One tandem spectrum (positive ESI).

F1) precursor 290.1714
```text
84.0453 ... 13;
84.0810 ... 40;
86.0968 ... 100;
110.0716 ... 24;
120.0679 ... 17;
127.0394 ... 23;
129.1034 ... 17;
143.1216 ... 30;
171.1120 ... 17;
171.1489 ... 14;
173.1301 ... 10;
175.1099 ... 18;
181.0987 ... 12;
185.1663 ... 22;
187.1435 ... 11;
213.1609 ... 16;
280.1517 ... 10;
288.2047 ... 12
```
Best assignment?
Best ion formula, uncertain: C12H24N3O5+. The call may need more than this one scan. (p = 0.57). RT = 0.8 min.
Annotated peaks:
  84.0453: C4H6NO+
  84.0810: C5H10N+
  86.0968: C5H12N+
  110.0716: C5H8N3+ loss of C7H16O5
  120.0679: C7H8N2+•
  127.0394: C6H7O3+ loss of C6H17N3O2
  129.1034: C6H13N2O+ loss of C6H11NO4
  171.1120: C8H15N2O2+ loss of C4H9NO3
  171.1489: C9H19N2O+ loss of C3H5NO4
  175.1099: C10H13N3+•
  181.0987: C9H13N2O2+ loss of C3H11NO3
  185.1663: C10H21N2O+ loss of C2H3NO4
  187.1435: C9H19N2O2+ loss of C3H5NO3
  213.1609: C11H21N2O2+ loss of CH3NO3

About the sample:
Source: Slackia isoflavoniconvertens
Instrument: maXis
Preparation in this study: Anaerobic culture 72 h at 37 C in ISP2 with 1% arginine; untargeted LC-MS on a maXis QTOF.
Method: maXis
Medium: ISP2 with 1% arginine
Strain: OB21GAM31
Time: 72 h
Setting: anaerobic, 37 C
Project: UCSF E lenta cultures of 30 isolates
